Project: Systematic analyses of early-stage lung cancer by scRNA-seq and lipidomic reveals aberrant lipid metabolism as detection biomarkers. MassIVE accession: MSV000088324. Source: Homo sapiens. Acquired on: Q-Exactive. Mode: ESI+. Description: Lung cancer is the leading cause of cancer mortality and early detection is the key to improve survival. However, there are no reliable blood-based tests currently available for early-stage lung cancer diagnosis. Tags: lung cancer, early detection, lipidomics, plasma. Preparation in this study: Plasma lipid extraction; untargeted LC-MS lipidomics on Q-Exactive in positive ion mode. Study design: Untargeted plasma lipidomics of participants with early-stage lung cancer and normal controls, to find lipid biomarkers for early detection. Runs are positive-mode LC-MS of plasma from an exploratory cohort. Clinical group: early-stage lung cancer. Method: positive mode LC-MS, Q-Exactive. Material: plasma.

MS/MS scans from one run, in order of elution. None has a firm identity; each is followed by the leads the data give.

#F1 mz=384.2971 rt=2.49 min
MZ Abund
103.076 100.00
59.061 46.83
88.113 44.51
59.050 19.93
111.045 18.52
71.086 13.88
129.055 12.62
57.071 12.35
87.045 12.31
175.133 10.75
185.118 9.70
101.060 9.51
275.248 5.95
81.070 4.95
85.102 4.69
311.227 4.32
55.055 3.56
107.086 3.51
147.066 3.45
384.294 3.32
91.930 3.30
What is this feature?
Tentative composition C18H42NO7+.
Peaks: 57.071 = C4H9+; 59.050 = C3H7O+; 71.086 = C5H11+; 81.070 = C6H9+; 85.102 = C6H13+; 87.045 = C4H7O2+; 101.060 = C5H9O2+; 103.076 = C5H11O2+; 111.045 = C6H7O2+; 129.055 = C6H9O3+; 175.133 = C9H19O3+; 185.118 = C10H17O3+ (C8H25NO4 lost); 384.294 = C18H42NO7+ (precursor)

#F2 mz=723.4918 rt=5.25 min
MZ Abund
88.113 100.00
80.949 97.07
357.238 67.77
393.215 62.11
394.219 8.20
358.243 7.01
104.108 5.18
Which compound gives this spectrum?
By mass alone: 104.108 C5H14NO+, 88.113 C5H14N+.

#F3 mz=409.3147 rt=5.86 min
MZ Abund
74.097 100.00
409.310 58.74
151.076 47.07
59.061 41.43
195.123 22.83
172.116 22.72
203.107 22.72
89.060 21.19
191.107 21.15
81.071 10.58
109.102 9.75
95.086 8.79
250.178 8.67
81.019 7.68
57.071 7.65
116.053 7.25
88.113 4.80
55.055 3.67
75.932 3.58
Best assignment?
By mass alone: 109.102 C8H13+, 95.086 C7H11+, 89.060 C4H9O2+, 81.071 C6H9+, 74.097 C4H12N+, 59.061 C2H7N2+, 57.071 C4H9+. Possible markers: 89.060 (polyethylene glycol unit).

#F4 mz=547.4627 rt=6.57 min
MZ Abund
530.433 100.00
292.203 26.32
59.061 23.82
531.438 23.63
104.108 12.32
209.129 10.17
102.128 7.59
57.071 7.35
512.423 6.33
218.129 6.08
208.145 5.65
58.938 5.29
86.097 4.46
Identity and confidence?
Ion C32H59N4O3+, likely [M+NH4]+ of C32H55N3O3; structure open.
Chance of each structure for C32H55N3O3 [M+NH4]+: CCCCCCCCCCCCCCCC(=O)Nc1cc(NC(=O)C(C)(C)C)cc(NC(=O)C(C)(C)C)c1 (in silico) 18%; none of these 82%
Peaks: 57.071 = C4H9+; 59.061 = C2H7N2+; 86.097 = C5H12N+; 102.128 = C6H16N+; 104.108 = C5H14NO+; 208.145 = C11H18N3O+; 209.129 = C11H17N2O2+; 218.129 = C12H16N3O+; 292.203 = C16H26N3O2+; 512.423 = C32H54N3O2+ (H2O + NH3 lost); 530.433 = C32H56N3O3+ (NH3 lost)

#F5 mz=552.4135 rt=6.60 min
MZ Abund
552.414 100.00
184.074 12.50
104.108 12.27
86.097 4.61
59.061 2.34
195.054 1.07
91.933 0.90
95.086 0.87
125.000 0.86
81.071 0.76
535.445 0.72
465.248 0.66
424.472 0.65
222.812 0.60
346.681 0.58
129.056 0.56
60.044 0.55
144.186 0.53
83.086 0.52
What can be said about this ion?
By mass alone: 104.108 C5H14NO+, 95.086 C7H11+, 86.097 C5H12N+, 81.071 C6H9+, 59.061 C2H7N2+. Possible markers: 104.108 (choline).

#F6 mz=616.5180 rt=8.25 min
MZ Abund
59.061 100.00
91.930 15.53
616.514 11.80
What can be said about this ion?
Tentative composition C36H66N5O3+. Another ion of the same compound would help confirm this.
Peaks: 59.061 = C2H7N2+; 616.514 = C36H66N5O3+ (precursor)

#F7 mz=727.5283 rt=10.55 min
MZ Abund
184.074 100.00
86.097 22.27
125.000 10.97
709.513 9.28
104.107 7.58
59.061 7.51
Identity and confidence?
By mass alone: 104.107 C5H14NO+, 86.097 C5H12N+, 59.061 C2H7N2+.

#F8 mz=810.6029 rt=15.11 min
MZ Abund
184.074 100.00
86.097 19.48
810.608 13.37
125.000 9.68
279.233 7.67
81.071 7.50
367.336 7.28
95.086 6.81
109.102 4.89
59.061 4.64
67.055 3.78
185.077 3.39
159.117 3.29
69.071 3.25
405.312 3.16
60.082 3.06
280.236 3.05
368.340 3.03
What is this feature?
Ion C46H85NO8P+, likely [M+H]+ of C46H84NO8P; structure open. Likely class: Glycerophospholipids.
Peaks: 81.071 = C6H9+; 86.097 = C5H12N+; 95.086 = C7H11+; 109.102 = C8H13+; 125.000 = C2H6O4P+; 279.233 = C18H31O2+; 367.336 = C27H43+; 810.608 = C46H85NO8P+ (precursor)

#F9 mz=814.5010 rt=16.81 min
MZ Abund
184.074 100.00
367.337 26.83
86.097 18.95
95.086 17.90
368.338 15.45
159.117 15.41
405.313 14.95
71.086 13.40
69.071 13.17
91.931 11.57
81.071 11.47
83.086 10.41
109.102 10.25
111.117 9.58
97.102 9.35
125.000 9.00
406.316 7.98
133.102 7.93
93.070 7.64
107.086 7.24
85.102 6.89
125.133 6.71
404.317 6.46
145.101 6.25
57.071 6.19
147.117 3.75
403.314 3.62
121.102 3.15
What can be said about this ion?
By mass alone: 159.117 C12H15+, 133.102 C10H13+, 125.133 C9H17+, 111.117 C8H15+, 109.102 C8H13+, 107.086 C8H11+, 97.102 C7H13+, 95.086 C7H11+, 93.070 C7H9+, 86.097 C5H12N+, 85.102 C6H13+, 83.086 C6H11+, 81.071 C6H9+, 71.086 C5H11+, 69.071 C5H9+, 57.071 C4H9+.

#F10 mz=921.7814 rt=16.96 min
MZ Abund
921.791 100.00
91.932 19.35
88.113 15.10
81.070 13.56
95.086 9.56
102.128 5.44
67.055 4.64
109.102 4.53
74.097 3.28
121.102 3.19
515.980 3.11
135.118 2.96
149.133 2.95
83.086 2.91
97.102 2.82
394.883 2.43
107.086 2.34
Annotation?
Tentative composition C55H105N2O8+. A better scan would help confirm this.
Peaks: 67.055 = C5H7+; 74.097 = C4H12N+; 81.070 = C6H9+; 83.086 = C6H11+; 88.113 = C5H14N+; 95.086 = C7H11+; 97.102 = C7H13+; 102.128 = C6H16N+; 107.086 = C8H11+; 109.102 = C8H13+; 121.102 = C9H13+; 135.118 = C10H15+; 149.133 = C11H17+; 921.791 = C55H105N2O8+ (precursor)

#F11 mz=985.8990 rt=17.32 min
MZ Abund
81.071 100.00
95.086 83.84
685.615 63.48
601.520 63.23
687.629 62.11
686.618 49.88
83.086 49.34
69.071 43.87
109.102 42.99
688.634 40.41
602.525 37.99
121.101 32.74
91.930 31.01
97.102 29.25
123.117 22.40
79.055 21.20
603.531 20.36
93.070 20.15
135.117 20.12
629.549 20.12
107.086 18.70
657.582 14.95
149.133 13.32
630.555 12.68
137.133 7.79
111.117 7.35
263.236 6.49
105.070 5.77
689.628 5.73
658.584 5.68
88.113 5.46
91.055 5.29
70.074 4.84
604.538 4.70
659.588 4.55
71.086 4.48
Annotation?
Tentative composition C63H118NO6+.

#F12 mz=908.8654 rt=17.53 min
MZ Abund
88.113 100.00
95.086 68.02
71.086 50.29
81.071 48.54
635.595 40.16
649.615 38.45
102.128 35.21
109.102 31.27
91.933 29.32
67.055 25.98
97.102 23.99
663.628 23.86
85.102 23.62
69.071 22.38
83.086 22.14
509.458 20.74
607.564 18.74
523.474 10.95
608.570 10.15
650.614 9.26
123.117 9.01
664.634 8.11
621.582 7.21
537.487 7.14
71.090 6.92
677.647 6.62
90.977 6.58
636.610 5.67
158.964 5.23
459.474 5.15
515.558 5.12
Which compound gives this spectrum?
Tentative composition C57H114NO6+. Likely class: Glycerolipids.
Peaks: 67.055 = C5H7+; 69.071 = C5H9+; 71.086 = C5H11+; 81.071 = C6H9+; 83.086 = C6H11+; 85.102 = C6H13+; 95.086 = C7H11+; 97.102 = C7H13+; 109.102 = C8H13+; 123.117 = C9H15+; 509.458 = C32H61O4+; 515.558 = C37H71+; 523.474 = C33H63O4+; 537.487 = C34H65O4+; 621.582 = C40H77O4+; 649.615 = C42H81O4+; 650.614 = C41H80NO4+; 663.628 = C43H83O4+; 677.647 = C44H85O4+

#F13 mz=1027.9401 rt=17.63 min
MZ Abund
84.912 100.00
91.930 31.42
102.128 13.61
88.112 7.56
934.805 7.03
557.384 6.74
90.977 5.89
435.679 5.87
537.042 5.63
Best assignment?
Tentative composition C65H123N2O6+. Another ion of the same compound would help confirm this. Much of the strong signal is not assigned to this ion.

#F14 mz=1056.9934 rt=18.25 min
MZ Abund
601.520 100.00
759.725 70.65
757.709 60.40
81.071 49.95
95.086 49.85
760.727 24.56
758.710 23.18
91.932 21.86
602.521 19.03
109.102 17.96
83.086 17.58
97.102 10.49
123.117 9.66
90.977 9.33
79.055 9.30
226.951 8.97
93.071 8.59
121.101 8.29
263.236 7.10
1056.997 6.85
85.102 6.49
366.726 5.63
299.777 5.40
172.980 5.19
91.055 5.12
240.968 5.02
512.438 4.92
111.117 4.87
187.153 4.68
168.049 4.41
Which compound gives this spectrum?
By mass alone: 123.117 C9H15+, 109.102 C8H13+, 97.102 C7H13+, 95.086 C7H11+, 93.071 C7H9+, 91.055 C7H7+, 85.102 C6H13+, 83.086 C6H11+, 81.071 C6H9+, 79.055 C6H7+.
